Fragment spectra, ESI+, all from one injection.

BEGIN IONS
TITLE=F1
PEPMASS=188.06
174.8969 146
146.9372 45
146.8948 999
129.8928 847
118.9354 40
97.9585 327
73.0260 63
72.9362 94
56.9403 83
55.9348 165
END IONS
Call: Likely inorganic or metal-containing ion. Eluted at 7.1 min.

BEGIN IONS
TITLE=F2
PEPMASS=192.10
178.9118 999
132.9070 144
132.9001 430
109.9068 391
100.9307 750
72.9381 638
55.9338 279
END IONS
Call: Likely inorganic or metal-containing ion. A better scan would help confirm this. Eluted at 7.0 min.

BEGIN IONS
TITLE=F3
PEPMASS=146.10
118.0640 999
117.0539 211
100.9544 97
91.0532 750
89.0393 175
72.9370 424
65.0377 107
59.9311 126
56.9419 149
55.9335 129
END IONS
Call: Likely inorganic or metal-containing ion. A better scan would help confirm this. Eluted at 7.0 min.

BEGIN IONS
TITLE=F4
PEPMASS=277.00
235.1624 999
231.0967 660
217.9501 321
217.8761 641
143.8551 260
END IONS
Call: Likely inorganic or metal-containing ion. A better scan would help confirm this. Eluted at 7.0 min.

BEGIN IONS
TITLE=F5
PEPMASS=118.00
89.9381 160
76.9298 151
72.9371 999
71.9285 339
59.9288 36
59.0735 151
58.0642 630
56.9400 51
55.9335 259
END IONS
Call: Likely inorganic or metal-containing ion. Eluted at 7.0 min.

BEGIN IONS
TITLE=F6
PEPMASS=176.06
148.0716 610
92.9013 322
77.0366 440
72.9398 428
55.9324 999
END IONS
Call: Likely inorganic or metal-containing ion. A better scan would help confirm this. Eluted at 7.1 min.

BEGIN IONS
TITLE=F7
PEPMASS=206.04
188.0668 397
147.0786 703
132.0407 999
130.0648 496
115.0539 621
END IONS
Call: Likely inorganic or metal-containing ion. A better scan would help confirm this. Eluted at 7.0 min.

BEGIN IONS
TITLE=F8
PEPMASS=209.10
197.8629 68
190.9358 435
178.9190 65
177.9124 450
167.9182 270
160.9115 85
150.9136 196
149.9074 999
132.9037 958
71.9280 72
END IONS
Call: Likely inorganic or metal-containing ion. Eluted at 7.0 min.

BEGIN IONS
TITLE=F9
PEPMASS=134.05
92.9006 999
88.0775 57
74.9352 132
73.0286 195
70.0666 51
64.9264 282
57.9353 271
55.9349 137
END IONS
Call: Likely inorganic or metal-containing ion. A better scan would help confirm this. Eluted at 7.0 min.

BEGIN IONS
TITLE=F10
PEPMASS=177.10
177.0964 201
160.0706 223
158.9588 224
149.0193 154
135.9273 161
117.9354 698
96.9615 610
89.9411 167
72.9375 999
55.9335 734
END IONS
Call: Likely inorganic or metal-containing ion. Eluted at 7.0 min.

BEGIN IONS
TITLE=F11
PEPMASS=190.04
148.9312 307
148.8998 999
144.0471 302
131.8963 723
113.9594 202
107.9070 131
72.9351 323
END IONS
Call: Likely inorganic or metal-containing ion. Eluted at 7.1 min.

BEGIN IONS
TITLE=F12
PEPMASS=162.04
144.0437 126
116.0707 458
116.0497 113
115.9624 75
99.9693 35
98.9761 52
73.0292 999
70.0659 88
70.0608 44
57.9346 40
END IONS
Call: No confident formula. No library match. Eluted at 7.1 min.

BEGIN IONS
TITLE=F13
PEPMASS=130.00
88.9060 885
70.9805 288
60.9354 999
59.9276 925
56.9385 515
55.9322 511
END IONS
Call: Likely inorganic or metal-containing ion. Eluted at 7.0 min.

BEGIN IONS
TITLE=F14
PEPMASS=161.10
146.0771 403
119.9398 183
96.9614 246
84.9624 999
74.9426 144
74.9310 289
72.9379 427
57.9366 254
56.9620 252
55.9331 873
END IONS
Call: Likely inorganic or metal-containing ion. A better scan would help confirm this. Eluted at 7.0 min.

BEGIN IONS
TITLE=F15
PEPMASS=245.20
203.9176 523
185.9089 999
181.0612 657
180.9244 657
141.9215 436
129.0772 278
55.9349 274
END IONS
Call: Likely inorganic or metal-containing ion. Eluted at 7.0 min.

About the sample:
Instrument: ABI Sciex 5600 TripleTOF
Sample: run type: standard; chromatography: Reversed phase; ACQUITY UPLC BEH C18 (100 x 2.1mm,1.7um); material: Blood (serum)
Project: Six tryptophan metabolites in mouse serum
